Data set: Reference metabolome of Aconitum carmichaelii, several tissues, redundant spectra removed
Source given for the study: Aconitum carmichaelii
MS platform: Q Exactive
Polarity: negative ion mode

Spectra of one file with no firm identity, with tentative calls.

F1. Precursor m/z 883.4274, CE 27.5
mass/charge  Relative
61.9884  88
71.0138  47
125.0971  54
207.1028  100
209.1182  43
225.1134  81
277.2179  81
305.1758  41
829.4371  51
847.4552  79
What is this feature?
By mass alone: 125.0971 C8H13O-, 71.0138 C3H3O2-.

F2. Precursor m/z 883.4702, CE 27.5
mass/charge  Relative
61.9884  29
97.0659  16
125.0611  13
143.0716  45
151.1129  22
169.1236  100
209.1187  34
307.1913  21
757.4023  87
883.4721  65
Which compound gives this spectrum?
By mass alone: 169.1236 C10H17O2-, 151.1129 C10H15O-, 143.0716 C7H11O3-, 125.0611 C7H9O2-, 97.0659 C6H9O-.

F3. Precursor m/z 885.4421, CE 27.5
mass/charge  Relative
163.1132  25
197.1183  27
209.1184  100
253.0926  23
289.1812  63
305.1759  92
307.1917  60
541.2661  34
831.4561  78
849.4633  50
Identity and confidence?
By mass alone: 163.1132 C11H15O-.

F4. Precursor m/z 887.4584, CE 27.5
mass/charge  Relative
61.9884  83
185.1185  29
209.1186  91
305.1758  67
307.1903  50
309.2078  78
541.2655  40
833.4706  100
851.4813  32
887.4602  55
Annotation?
Precursor loses HCl to 851.4813.

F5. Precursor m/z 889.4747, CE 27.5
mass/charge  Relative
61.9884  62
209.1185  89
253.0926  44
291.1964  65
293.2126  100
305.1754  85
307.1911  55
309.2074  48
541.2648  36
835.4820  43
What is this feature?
Unknown.

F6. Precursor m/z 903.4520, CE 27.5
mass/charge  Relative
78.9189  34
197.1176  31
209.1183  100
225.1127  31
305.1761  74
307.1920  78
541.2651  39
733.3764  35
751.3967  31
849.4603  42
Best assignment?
Not annotated.

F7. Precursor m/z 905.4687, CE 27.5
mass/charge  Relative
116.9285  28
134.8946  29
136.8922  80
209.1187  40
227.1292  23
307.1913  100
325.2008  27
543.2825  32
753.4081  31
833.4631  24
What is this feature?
No confident match or formula.

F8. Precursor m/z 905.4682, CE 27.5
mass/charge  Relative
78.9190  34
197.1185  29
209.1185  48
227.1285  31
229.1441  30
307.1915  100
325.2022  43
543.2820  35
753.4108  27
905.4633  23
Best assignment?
Unassigned.

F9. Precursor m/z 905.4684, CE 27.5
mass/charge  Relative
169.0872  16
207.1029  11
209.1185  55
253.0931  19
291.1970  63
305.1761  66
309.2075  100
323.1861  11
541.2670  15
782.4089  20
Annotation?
No annotation.

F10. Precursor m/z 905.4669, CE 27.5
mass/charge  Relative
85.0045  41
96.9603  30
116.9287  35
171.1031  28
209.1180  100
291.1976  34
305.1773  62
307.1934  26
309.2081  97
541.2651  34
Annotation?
By mass alone: 171.1031 C9H15O3-.

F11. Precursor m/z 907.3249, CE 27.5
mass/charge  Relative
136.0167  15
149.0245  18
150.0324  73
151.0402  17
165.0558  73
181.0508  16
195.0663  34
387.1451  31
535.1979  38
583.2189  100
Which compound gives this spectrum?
[M-H]- of C43H56O21; a weak lead is COc1cc(C(O)C(CO)Oc2c(OC)cc(C3OCC4C(c5ccc(OC6OC(CO)C(O)C(O)C6O)c(OC)c5)OCC34)cc2OC)ccc1OC1OC(CO)C(O)C(O)C1O or something close to it.
Chance of each structure for C43H56O21 [M-H]-: COc1cc(C(O)C(CO)Oc2c(OC)cc(C3OCC4C(c5ccc(OC6OC(CO)C(O)C(O)C6O)c(OC)c5)OCC34)cc2OC)ccc1OC1OC(CO)C(O)C(O)C1O: 0.20; COc1cc(C2OCC3C(c4cc(OC)c(O)c(C(CO)C(O)c5cc(OC)c(OC6OC(CO)C(O)C(O)C6O)c(OC)c5)c4)OCC23)ccc1OC1OC(CO)C(O)C(O)C1O: 0.09; none of these: 0.71
Peak formulas, by exact mass: 583.2189 C31H35O11-; 535.1979 C30H31O9-; 387.1451 C21H23O7-; 195.0663 C10H11O4-; 181.0508 C9H9O4-; 165.0558 C9H9O3-; 151.0402 C8H7O3-; 150.0324 C8H6O3-•; 149.0245 C8H5O3-; 136.0167 C7H4O3-•

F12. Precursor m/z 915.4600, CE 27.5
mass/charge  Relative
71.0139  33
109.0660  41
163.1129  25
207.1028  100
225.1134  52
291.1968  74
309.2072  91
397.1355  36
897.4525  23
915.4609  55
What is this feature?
Ion C45H71O19-, likely [M-H]- of C45H72O19; structure open.
Peak formulas, by exact mass: 915.4609 precursor; 897.4525 C45H69O18- (H2O lost); 397.1355 C15H25O12-; 309.2072 C18H29O4-; 291.1968 C18H27O3-; 225.1134 C12H17O4-; 207.1028 C12H15O3-; 163.1129 C11H15O-; 109.0660 C7H9O-; 71.0139 C3H3O2-

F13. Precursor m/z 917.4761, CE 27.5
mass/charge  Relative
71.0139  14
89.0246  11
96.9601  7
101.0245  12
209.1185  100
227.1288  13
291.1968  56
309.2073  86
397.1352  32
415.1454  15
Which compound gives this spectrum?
By mass alone: 101.0245 C4H5O3-, 89.0246 C3H5O3-, 71.0139 C3H3O2-.

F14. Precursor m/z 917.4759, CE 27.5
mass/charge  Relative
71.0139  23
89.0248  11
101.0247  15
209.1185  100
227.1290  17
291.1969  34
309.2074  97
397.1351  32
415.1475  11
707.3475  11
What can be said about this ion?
By mass alone: 101.0247 C4H5O3-, 89.0248 C3H5O3-, 71.0139 C3H3O2-.

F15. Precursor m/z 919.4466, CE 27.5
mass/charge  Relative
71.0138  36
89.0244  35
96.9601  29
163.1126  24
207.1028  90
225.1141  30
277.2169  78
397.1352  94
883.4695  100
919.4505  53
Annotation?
Precursor loses HCl to 883.4695. By mass alone: 89.0244 C3H5O3-, 71.0138 C3H3O2-.

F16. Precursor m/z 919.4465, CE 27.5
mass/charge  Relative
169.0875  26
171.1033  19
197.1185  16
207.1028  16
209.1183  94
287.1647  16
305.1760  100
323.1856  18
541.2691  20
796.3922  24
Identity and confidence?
By mass alone: 171.1033 C9H15O3-.

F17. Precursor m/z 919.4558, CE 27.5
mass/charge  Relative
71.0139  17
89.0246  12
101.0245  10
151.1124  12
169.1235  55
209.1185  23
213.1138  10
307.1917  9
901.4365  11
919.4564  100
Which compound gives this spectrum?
By mass alone: 169.1235 C10H17O2-, 101.0245 C4H5O3-, 89.0246 C3H5O3-, 71.0139 C3H3O2-.

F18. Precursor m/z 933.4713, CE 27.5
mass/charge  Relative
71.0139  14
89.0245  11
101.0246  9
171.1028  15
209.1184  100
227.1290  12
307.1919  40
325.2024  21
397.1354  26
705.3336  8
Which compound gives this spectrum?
Ion C45H73O20-, likely [M-H]- of C45H74O20; structure open.
Peak formulas, by exact mass: 705.3336 C33H53O16-; 397.1354 C15H25O12-; 325.2024 C18H29O5-; 307.1919 C18H27O4-; 227.1290 C12H19O4-; 209.1184 C12H17O3-; 171.1028 C9H15O3-; 101.0246 C4H5O3-; 89.0245 C3H5O3-; 71.0139 C3H3O2-

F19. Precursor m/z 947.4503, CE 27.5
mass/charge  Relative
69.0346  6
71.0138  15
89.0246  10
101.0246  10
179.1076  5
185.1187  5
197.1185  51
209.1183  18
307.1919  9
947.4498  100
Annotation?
By mass alone: 101.0246 C4H5O3-, 89.0246 C3H5O3-, 71.0138 C3H3O2-, 69.0346 C4H5O-.

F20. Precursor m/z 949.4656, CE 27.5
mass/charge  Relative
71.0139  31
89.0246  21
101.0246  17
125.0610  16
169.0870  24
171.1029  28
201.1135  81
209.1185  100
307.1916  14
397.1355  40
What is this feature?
Tentative composition C45H73O21-.
Peak formulas, by exact mass: 397.1355 C15H25O12-; 307.1916 C18H27O4-; 209.1185 C12H17O3-; 201.1135 C10H17O4-; 171.1029 C9H15O3-; 169.0870 C9H13O3-; 125.0610 C7H9O2-; 101.0246 C4H5O3-; 89.0246 C3H5O3-; 71.0139 C3H3O2-

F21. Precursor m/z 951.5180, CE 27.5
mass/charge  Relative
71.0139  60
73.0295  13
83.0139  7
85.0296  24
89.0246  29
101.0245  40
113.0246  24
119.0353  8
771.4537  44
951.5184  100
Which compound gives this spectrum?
Precursor loses C6H12O6 to 771.4537. By mass alone: 113.0246 C5H5O3-, 101.0245 C4H5O3-, 89.0246 C3H5O3-, 85.0296 C4H5O2-, 83.0139 C4H3O2-, 73.0295 C3H5O2-, 71.0139 C3H3O2-.

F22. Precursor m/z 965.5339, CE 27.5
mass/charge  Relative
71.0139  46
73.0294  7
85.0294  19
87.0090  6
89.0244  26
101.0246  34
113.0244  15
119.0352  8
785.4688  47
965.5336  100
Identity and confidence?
By mass alone: 119.0352 C4H7O4-, 113.0244 C5H5O3-, 101.0246 C4H5O3-, 89.0244 C3H5O3-, 87.0090 C3H3O3-, 85.0294 C4H5O2-, 73.0294 C3H5O2-, 71.0139 C3H3O2-.

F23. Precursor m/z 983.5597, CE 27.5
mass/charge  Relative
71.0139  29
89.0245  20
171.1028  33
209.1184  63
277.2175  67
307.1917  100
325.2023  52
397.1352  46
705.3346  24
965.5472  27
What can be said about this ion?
Tentative composition C51H83O18-.
Peak formulas, by exact mass: 965.5472 C51H81O17- (H2O lost); 705.3346 C33H53O16-; 397.1352 C15H25O12-; 325.2023 C18H29O5-; 307.1917 C18H27O4-; 277.2175 C18H29O2-; 209.1184 C12H17O3-; 171.1028 C9H15O3-; 89.0245 C3H5O3-; 71.0139 C3H3O2-

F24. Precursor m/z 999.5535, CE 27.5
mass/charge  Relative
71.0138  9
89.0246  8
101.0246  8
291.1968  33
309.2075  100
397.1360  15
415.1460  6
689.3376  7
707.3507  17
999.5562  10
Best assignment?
By mass alone: 101.0246 C4H5O3-, 89.0246 C3H5O3-, 71.0138 C3H3O2-.
